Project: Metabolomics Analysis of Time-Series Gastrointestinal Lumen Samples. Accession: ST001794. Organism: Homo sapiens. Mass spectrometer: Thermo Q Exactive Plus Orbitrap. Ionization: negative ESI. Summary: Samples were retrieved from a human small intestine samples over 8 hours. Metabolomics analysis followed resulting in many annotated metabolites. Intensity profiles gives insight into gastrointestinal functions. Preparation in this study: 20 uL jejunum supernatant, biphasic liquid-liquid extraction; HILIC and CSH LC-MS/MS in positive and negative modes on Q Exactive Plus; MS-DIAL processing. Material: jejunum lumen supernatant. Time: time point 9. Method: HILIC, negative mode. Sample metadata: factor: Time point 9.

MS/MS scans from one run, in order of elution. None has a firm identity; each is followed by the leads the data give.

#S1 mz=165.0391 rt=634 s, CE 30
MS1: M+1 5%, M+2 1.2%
abundant (>50%): m/z 75.0072 [C2H3O3- (C3H6O3 lost)]; 165.0392 [C5H9O6- precursor]
less abundant (15-50%): m/z 136.9308; 129.0176 [C5H5O4- (2 H2O lost)]
low abundance (<15%): m/z 59.0124 [C2H3O2- acetate or sugar cross-ring ion]; 147.0284 [C5H7O5- (H2O lost)]; 57.0329; 72.9916; 99.0076; 71.0123
[M-H]- of C5H10O6, probably Xylonic acid, O=C(O)C(O)C(O)C(O)CO. Class: Organooxygen compounds.
Ranked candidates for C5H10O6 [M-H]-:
  Xylonic acid, O=C(O)C(O)C(O)C(O)CO: 0.80
  something else: 0.20

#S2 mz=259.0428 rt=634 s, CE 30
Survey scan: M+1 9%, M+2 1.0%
abundant (>50%): m/z 191.0549 [C7H11O6- quinate]
[M-H+HCOONa]- of C7H12O6, probably Quinic acid, O=C(O)C1(O)CC(O)C(O)C(O)C1. Class: Organooxygen compounds. This ion alone may not settle the call.

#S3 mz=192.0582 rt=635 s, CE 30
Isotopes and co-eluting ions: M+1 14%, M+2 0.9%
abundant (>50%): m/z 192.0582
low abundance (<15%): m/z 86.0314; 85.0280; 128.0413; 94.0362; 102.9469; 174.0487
Tentative composition C7H11O6-. What was isolated is the M+1 isotope of that ion.

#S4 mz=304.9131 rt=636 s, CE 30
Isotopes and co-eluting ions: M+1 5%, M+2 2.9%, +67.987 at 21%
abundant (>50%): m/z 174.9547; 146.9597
Reads as inorganic or metal-containing ion. This scan alone may not settle the call.

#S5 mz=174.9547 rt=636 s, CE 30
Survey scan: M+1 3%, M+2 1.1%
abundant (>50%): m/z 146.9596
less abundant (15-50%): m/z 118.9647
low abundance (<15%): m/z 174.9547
Likely calcium adduct ion: CaC3H3O6-.

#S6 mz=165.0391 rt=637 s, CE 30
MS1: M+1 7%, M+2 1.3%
abundant (>50%): m/z 75.0072 [C2H3O3- (C3H6O3 lost)]; 165.0390 [C5H9O6- precursor]
less abundant (15-50%): m/z 136.9309; 129.0176 [C5H5O4- (2 H2O lost)]
low abundance (<15%): m/z 99.0073 [C4H3O3- (CH6O3 lost)]; 147.0286 [C5H7O5- (H2O lost)]; 85.0279; 59.0125; 96.9683; 87.0072; 89.0232
[M-H]- of C5H10O6, probably Xylonic acid, O=C(O)C(O)C(O)C(O)CO. Class: Organooxygen compounds.
Ranked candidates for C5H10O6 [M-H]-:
  Xylonic acid, O=C(O)C(O)C(O)C(O)CO: 0.76
  something else: 0.24

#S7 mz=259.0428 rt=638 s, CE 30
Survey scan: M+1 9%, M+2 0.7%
abundant (>50%): m/z 191.0548 [C7H11O6- quinate]
[M-H+HCOONa]- of C7H12O6, probably Quinic acid, O=C(O)C1(O)CC(O)C(O)C(O)C1. Class: Organooxygen compounds. This ion alone may not settle the call.

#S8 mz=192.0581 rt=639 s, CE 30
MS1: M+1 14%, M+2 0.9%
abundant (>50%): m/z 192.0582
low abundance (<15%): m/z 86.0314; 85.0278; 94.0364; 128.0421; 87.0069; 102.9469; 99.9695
Tentative composition C7H11O6-. What was isolated is the M+1 isotope of that ion.

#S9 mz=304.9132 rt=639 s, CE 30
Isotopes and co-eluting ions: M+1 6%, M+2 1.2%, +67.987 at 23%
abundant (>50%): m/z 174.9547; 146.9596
Reads as inorganic or metal-containing ion. This scan alone may not settle the call.

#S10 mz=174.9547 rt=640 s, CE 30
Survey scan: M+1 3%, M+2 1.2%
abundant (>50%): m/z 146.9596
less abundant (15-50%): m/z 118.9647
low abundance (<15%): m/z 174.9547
Likely calcium adduct ion: CaC3H3O6-. This scan alone may not settle the call.

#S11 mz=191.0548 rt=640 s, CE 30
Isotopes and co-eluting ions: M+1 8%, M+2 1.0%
abundant (>50%): m/z 191.0548 [C7H11O6- precursor]
low abundance (<15%): m/z 85.0279 [C4H5O2-]; 102.9472; 127.0386 [C6H7O3- (CH2O2 + H2O lost)]; 93.0330 [C6H5O- (CH6O5 lost)]; 87.0072 [C3H3O3-]; 173.0441 [C7H9O5- (H2O lost)]; 111.0435 [C6H7O2- (CH4O4 lost)]; 146.9372; 59.0123 [C2H3O2- acetate or sugar cross-ring ion]; 111.0075 [C5H3O3- (C2H8O3 lost)]; 171.0291; 109.0280 [C6H5O2- (CH6O4 lost)]
[M-H]- of C7H12O6, probably Quinic acid, O=C(O)C1(O)CC(O)C(O)C(O)C1. Class: Organooxygen compounds.
Ranked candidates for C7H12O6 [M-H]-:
  Quinic acid, O=C(O)C1(O)CC(O)C(O)C(O)C1: 0.88
  something else: 0.12

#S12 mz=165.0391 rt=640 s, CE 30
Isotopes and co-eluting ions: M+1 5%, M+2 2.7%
abundant (>50%): m/z 75.0072 [C2H3O3- (C3H6O3 lost)]; 165.0391 [C5H9O6- precursor]
less abundant (15-50%): m/z 136.9308; 129.0177 [C5H5O4- (2 H2O lost)]
low abundance (<15%): m/z 147.0285 [C5H7O5- (H2O lost)]; 59.0122 [C2H3O2- acetate or sugar cross-ring ion]; 99.0071 [C4H3O3- (CH6O3 lost)]; 87.0073
[M-H]- of C5H10O6, probably Xylonic acid, O=C(O)C(O)C(O)C(O)CO. Class: Organooxygen compounds.
Ranked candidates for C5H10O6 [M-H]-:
  Xylonic acid, O=C(O)C(O)C(O)C(O)CO: 0.80
  something else: 0.20

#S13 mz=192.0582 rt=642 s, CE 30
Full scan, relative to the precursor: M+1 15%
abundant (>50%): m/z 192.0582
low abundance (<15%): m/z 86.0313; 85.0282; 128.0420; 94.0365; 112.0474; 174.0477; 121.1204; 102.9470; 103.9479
Tentative composition C7H11O6-. What was isolated is the M+1 isotope of that ion.

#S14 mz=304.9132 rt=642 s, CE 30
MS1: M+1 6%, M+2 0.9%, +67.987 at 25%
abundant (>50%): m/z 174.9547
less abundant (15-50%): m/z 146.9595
Reads as inorganic or metal-containing ion. This scan alone may not settle the call.

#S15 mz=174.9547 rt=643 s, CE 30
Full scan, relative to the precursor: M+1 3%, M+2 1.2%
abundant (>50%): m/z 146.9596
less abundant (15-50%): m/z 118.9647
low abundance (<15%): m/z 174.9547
Likely calcium adduct ion: CaC3H3O6-. This scan alone may not settle the call.

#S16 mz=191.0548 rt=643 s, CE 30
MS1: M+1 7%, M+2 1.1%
abundant (>50%): m/z 191.0547 [C7H11O6- precursor]
low abundance (<15%): m/z 85.0279 [C4H5O2-]; 102.9472; 127.0385 [C6H7O3- (CH2O2 + H2O lost)]; 93.0330 [C6H5O- (CH6O5 lost)]; 87.0072 [C3H3O3-]; 146.9369; 111.0073 [C5H3O3- (C2H8O3 lost)]; 173.0439 [C7H9O5- (H2O lost)]; 111.0436 [C6H7O2- (CH4O4 lost)]; 59.0124 [C2H3O2- acetate or sugar cross-ring ion]; 171.0289; 109.0281 [C6H5O2- (CH6O4 lost)]; 71.0123 [C3H3O2-]
[M-H]- of C7H12O6, probably Quinic acid, O=C(O)C1(O)CC(O)C(O)C(O)C1. Class: Organooxygen compounds.
Ranked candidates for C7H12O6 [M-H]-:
  Quinic acid, O=C(O)C1(O)CC(O)C(O)C(O)C1: 0.88
  something else: 0.12

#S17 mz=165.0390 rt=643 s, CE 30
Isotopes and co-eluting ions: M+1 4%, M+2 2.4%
abundant (>50%): m/z 75.0072 [C2H3O3- (C3H6O3 lost)]; 165.0390 [C5H9O6- precursor]
less abundant (15-50%): m/z 136.9307
low abundance (<15%): m/z 129.0182 [C5H5O4- (2 H2O lost)]; 59.0122 [C2H3O2- acetate or sugar cross-ring ion]; 99.0071 [C4H3O3- (CH6O3 lost)]; 147.0284 [C5H7O5- (H2O lost)]; 96.9678; 87.0072
[M-H]- of C5H10O6, probably Xylonic acid, O=C(O)C(O)C(O)C(O)CO. Class: Organooxygen compounds.
Ranked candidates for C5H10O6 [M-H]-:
  Xylonic acid, O=C(O)C(O)C(O)C(O)CO: 0.80
  something else: 0.20

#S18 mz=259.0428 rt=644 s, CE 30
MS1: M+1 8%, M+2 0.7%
abundant (>50%): m/z 191.0548 [C7H11O6- quinate]
[M-H+HCOONa]- of C7H12O6, probably Quinic acid, O=C(O)C1(O)CC(O)C(O)C(O)C1. Class: Organooxygen compounds. This ion alone may not settle the call.

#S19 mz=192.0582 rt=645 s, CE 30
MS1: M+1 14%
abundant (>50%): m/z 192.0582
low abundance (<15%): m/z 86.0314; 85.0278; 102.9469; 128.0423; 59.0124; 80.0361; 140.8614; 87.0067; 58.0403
The ion is C7H11O6-. What was isolated is the M+1 isotope of that ion.
